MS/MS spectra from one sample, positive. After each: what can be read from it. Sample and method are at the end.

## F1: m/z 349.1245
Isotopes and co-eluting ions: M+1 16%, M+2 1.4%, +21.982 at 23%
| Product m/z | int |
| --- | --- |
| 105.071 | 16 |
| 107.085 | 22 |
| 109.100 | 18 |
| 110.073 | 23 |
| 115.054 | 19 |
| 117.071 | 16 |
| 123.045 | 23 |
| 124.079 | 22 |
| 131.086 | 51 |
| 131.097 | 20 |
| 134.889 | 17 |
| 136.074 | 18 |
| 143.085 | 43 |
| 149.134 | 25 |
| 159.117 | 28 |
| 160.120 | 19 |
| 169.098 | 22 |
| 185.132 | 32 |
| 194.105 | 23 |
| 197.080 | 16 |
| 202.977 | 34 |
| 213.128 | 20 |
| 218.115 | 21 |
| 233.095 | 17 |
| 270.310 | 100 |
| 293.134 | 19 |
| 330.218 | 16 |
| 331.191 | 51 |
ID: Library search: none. No confident formula. By mass alone: 149.134 C11H17+, 143.085 C11H11+, 131.086 C10H11+, 117.071 C9H9+, 105.071 C8H9+. Observed at 394 s. CE 15.

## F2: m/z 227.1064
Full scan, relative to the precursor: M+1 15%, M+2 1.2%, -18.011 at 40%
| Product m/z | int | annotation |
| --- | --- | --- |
| 115.054 | 8 | C9H7+ |
| 128.063 | 10 |  |
| 140.062 | 8 |  |
| 141.071 | 31 | C11H9+ (C4H6O2 lost) |
| 142.074 | 7 |  |
| 152.062 | 13 |  |
| 153.071 | 8 | C12H9+ (C3H6O2 lost) |
| 165.070 | 93 | C13H9+ (C2H6O2 lost) |
| 166.077 | 50 |  |
| 167.084 | 8 | C13H11+ (C2H4O2 lost) |
| 168.057 | 5 |  |
| 169.065 | 22 | C12H9O+ (C3H6O lost) |
| 171.080 | 8 | C12H11O+ (C3H4O lost) |
| 176.064 | 7 |  |
| 177.069 | 16 | C14H9+ (CH6O2 lost) |
| 178.077 | 40 |  |
| 179.084 | 23 | C14H11+ (CH4O2 lost) |
| 181.066 | 26 | C13H9O+ (C2H6O lost) |
| 183.080 | 11 | C13H11O+ (C2H4O lost) |
| 184.088 | 5 |  |
| 194.073 | 33 |  |
| 195.077 | 19 |  |
| 195.083 | 9 |  |
| 197.059 | 8 | C13H9O2+ (C2H6 lost) |
| 209.096 | 100 | C15H13O+ (H2O lost) |
| 210.098 | 15 |  |
| 211.075 | 24 | C14H11O2+ (CH4 lost) |
| 212.085 | 6 |  |
ID: Tentatively Pinosylvin methyl ether, COc1cc(O)cc(C=Cc2ccccc2)c1 (C15H14O2, [M+H]+). Likely class: Stilbenes. Observed at 470 s. CE 15.
Possible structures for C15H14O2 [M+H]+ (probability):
58% Pinosylvin methyl ether, COc1cc(O)cc(C=Cc2ccccc2)c1
6% 5-methoxy-2-[(E)-2-phenylethenyl]phenol, COc1ccc(C=Cc2ccccc2)c(O)c1
36% other

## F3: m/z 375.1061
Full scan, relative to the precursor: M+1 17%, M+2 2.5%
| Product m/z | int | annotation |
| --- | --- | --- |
| 128.062 | 9 |  |
| 141.018 | 1 |  |
| 141.070 | 1 |  |
| 156.058 | 2 |  |
| 171.081 | 100 | C12H11O+ |
| 172.084 | 12 |  |
| 173.086 | 1 |  |
| 198.067 | 2 |  |
| 199.075 | 3 |  |
ID: C19H19O8+; most likely C19H18O8 as [M+H]+. No structure assigned. This scan alone may not settle the call. Observed at 373 s. CE 15.
Possible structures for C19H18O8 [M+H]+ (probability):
5% Gardenin D, COc1ccc(-c2cc(=O)c3c(O)c(OC)c(OC)c(OC)c3o2)cc1O
5% 8-Methoxycirsilineol, COc1cc(-c2cc(=O)c3c(O)c(OC)c(OC)c(OC)c3o2)ccc1O
3% 8,3'-Dihydroxy-5,6,7,4'-tetramethoxyflavone, COc1ccc(-c2cc(=O)c3c(OC)c(OC)c(OC)c(O)c3o2)cc1O
87% other

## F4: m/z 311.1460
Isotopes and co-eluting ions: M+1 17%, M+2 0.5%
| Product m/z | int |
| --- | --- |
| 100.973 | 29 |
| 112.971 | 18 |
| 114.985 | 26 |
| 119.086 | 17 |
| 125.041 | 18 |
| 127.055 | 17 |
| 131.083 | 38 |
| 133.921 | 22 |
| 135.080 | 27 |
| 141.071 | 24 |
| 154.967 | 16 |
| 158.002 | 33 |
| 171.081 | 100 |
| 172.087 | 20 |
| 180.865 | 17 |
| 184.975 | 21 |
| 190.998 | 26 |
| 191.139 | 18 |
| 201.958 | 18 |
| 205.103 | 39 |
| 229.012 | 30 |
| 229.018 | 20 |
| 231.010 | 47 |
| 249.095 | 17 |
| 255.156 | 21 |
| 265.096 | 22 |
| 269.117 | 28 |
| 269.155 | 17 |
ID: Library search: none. No confident formula. Precursor loses C6H12O6 to 131.083. By mass alone: 141.071 C11H9+, 127.055 C10H7+, 119.086 C9H11+. Observed at 424 s. CE 15.

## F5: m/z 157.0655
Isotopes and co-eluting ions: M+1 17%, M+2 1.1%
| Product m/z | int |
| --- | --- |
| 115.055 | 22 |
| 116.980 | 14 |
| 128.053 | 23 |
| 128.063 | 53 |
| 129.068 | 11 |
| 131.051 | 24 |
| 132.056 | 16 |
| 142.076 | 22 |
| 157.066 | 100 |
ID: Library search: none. No confident formula. Precursor loses C2H2O to 115.055. By mass alone: 115.055 C9H7+. Observed at 334 s. CE 15.

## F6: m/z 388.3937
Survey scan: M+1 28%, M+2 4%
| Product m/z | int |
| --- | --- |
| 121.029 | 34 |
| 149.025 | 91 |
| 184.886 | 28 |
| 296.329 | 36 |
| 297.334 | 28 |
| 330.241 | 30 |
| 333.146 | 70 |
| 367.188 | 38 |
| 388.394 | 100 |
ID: Ion formula probably C27H50N+. Observed at 540 s. CE 15.

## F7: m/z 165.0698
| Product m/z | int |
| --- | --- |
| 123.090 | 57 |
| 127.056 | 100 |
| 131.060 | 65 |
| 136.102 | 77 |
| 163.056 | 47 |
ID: Composition C13H9+; not identified further. Possibly formed in the source. Much of the strong signal is not assigned to this ion. The spectrum may be mixed. Observed at 473 s. CE 15.

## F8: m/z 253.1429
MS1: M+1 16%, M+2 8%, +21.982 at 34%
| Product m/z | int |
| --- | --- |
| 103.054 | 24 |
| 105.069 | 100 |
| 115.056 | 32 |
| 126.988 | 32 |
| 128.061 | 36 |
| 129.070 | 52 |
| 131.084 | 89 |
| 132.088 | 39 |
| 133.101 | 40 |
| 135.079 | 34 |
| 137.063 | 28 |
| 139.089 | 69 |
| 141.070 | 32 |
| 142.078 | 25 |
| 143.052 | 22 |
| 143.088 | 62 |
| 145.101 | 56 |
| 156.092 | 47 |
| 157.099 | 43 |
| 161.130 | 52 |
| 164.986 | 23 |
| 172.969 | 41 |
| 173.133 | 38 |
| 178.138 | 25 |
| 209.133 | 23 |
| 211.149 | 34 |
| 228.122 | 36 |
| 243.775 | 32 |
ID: Ion formula probably C14H21O4+. Much of the strong signal is not assigned to this ion. Observed at 406 s. CE 15.

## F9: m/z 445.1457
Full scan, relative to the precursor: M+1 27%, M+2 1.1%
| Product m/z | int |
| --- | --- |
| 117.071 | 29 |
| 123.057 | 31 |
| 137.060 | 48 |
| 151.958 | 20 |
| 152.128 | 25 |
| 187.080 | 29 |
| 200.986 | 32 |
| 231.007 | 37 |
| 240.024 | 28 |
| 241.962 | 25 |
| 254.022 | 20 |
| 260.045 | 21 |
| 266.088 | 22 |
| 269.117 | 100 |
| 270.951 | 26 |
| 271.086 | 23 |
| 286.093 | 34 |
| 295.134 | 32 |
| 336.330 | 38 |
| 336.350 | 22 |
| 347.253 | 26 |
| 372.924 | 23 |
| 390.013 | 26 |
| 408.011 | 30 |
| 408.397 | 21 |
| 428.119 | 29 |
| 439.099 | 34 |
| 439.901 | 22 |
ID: Composition C21H26NaO9+; not identified further. Another ion of the same compound would help confirm this. Much of the strong signal is not assigned to this ion. Observed at 331 s. CE 15.

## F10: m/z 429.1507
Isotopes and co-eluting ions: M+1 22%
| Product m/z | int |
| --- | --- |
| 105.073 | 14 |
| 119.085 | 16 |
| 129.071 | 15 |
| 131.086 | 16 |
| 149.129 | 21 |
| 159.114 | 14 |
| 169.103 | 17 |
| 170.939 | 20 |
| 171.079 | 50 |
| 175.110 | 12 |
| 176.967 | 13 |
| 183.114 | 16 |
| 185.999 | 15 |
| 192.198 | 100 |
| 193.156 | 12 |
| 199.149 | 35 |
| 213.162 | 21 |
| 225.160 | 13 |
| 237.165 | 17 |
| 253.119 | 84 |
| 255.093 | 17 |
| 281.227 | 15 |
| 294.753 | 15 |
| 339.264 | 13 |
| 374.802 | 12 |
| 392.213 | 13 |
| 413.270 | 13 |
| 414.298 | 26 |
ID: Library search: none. No confident formula. Precursor loses C6H8O6 to 253.119. By mass alone: 131.086 C10H11+, 129.071 C10H9+. Observed at 414 s. CE 15.

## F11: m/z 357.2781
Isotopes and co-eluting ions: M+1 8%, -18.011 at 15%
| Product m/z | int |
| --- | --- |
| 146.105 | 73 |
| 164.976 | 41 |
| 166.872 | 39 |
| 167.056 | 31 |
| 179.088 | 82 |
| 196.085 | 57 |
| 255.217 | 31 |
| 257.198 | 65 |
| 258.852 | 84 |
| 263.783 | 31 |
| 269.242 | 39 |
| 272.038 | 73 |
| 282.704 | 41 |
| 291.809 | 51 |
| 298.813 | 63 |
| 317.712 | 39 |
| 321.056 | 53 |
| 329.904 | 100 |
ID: Composition C24H37O2+; not identified further. This scan alone may not settle the call. Much of the strong signal is not assigned to this ion. Observed at 497 s. CE 15.

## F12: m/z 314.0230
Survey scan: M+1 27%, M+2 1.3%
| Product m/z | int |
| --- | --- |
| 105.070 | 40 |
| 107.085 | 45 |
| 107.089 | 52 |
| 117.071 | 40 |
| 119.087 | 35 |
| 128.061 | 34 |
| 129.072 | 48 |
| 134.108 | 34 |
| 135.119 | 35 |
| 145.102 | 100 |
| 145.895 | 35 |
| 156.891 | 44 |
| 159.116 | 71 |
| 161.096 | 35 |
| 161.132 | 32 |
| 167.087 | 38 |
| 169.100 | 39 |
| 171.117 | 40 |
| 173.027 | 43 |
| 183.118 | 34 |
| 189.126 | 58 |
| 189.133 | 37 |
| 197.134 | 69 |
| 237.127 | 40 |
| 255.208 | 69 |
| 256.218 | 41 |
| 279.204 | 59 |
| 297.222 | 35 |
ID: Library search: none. No confident formula. By mass alone: 105.070 C8H9+. Observed at 337 s. CE 15.

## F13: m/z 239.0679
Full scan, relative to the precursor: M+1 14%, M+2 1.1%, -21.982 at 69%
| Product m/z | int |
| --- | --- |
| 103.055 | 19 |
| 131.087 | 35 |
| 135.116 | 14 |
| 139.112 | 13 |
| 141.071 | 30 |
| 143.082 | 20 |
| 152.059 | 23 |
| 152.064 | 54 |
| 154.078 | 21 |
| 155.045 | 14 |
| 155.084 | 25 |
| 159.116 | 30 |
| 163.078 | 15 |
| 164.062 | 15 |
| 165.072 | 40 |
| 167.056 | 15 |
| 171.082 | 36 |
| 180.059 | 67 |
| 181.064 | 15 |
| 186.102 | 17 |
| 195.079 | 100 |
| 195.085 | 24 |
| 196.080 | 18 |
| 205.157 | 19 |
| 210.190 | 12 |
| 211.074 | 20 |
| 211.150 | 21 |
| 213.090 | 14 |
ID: Ion formula probably C13H12NaO3+. Observed at 378 s. CE 15.

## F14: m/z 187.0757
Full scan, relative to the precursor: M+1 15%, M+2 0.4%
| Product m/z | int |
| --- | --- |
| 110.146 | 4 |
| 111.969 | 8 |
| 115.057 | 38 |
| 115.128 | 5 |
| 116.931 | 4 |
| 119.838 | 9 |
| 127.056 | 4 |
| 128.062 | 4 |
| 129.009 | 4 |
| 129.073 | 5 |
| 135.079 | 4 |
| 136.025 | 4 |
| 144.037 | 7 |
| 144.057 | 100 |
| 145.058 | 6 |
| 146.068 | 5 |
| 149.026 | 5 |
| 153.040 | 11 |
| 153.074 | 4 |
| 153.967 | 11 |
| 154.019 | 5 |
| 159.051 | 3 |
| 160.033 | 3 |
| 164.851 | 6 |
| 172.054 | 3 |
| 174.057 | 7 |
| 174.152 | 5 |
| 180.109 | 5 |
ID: Ion formula probably C12H11O2+. Observed at 331 s. CE 15.

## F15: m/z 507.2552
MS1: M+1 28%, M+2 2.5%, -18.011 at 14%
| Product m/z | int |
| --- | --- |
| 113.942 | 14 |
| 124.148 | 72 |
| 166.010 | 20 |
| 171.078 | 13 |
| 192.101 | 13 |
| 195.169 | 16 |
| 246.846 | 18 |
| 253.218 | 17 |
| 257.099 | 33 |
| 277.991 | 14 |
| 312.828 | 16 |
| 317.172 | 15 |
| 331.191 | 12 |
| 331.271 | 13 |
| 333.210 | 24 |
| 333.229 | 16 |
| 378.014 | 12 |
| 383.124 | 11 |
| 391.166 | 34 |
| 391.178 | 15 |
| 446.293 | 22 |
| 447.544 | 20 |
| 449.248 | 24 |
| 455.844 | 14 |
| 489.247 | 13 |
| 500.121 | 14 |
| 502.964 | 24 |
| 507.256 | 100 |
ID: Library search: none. No confident formula. Precursor loses H2O to 489.247. Observed at 456 s. CE 15.

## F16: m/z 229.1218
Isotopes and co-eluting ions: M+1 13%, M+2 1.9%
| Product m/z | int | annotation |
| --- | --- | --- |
| 115.055 | 55 | C9H7+ |
| 124.993 | 8 |  |
| 128.061 | 8 |  |
| 129.071 | 13 | C10H9+ |
| 130.076 | 13 |  |
| 141.068 | 11 |  |
| 144.058 | 81 |  |
| 151.053 | 8 |  |
| 153.071 | 29 | C12H9+ (C3H8O2 lost) |
| 154.079 | 20 |  |
| 155.078 | 9 |  |
| 157.064 | 7 | C11H9O+ (C4H8O lost) |
| 158.073 | 7 |  |
| 167.085 | 7 | C13H11+ (C2H6O2 lost) |
| 169.101 | 16 | C13H13+ (C2H4O2 lost) |
| 169.814 | 9 |  |
| 169.906 | 6 |  |
| 172.052 | 100 |  |
| 173.054 | 13 |  |
| 179.086 | 6 | C14H11+ (CH6O2 lost) |
| 181.067 | 14 |  |
| 182.074 | 7 |  |
| 187.074 | 51 | C12H11O2+ (C3H6 lost) |
| 187.079 | 16 |  |
| 188.080 | 8 |  |
| 197.093 | 25 |  |
| 198.100 | 8 |  |
| 212.016 | 8 |  |
ID: Ion formula probably C15H17O2+. Observed at 304 s. CE 15.

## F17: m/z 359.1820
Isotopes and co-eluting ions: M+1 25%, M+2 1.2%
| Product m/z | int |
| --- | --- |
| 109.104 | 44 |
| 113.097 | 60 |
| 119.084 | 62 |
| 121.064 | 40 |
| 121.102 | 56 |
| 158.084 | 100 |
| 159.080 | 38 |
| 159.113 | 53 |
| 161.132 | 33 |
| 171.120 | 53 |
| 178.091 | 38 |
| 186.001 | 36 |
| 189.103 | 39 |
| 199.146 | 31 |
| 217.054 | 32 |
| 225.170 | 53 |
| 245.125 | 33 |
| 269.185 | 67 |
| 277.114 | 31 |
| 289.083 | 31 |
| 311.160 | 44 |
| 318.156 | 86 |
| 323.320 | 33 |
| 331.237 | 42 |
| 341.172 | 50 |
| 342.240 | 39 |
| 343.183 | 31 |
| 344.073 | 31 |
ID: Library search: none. No confident formula. Precursor loses H2O to 341.172. By mass alone: 121.102 C9H13+. Observed at 451 s. CE 15.

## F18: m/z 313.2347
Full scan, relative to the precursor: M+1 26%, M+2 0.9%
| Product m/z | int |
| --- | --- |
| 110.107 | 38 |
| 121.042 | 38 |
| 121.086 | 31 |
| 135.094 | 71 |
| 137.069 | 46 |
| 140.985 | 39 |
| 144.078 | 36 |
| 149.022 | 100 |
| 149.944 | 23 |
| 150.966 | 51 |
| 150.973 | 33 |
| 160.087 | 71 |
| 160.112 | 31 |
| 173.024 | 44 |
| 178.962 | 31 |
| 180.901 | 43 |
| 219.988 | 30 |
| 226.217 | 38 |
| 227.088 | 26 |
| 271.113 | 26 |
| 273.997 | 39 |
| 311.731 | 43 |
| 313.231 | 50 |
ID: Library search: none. No confident formula. By mass alone: 160.112 C11H14N+, 121.086 C5H13O3+. Observed at 531 s. CE 15.

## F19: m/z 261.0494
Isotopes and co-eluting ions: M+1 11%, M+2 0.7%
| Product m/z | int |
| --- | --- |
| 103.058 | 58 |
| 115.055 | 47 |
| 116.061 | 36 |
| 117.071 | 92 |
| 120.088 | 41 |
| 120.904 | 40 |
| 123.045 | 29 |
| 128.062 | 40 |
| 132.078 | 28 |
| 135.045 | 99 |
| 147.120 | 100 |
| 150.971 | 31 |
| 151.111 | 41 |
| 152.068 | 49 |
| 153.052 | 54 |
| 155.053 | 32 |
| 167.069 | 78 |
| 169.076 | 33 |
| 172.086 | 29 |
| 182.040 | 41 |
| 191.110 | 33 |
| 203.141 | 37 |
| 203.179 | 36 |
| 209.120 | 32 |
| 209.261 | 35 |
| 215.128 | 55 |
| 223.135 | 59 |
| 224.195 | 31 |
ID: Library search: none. No confident formula. Observed at 422 s. CE 15.

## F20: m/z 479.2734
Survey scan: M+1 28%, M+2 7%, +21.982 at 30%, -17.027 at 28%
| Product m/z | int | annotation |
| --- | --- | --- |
| 106.028 | 8 | C6H4NO+ |
| 118.065 | 17 | C8H8N+ |
| 123.055 | 100 | C6H7N2O+ |
| 130.065 | 5 | C9H8N+ |
| 146.059 | 16 | C9H8NO+ |
| 147.056 | 5 | C8H7N2O+ |
| 160.077 | 4 |  |
| 162.053 | 8 |  |
| 163.063 | 7 |  |
| 186.123 | 4 |  |
| 192.100 | 5 | C11H14NO2+ |
| 258.221 | 9 | C18H28N+ |
| 284.197 | 4 |  |
| 286.215 | 32 | C19H28NO+ |
| 287.220 | 7 |  |
| 301.226 | 9 | C19H29N2O+ |
| 302.212 | 16 | C19H28NO2+ |
| 303.201 | 4 |  |
| 303.213 | 9 | C23H27+ |
| 304.229 | 18 | C19H30NO2+ |
| 311.210 | 5 |  |
| 312.194 | 9 |  |
| 329.225 | 5 | C20H29N2O2+ |
| 330.207 | 18 | C20H28NO3+ |
| 347.231 | 23 |  |
| 347.238 | 9 |  |
| 385.172 | 3 |  |
| 479.271 | 6 | precursor |
ID: Ion formula probably C25H39N2O7+. Observed at 450 s. CE 15.

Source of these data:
Instrument: Waters SYNAPT G2-S
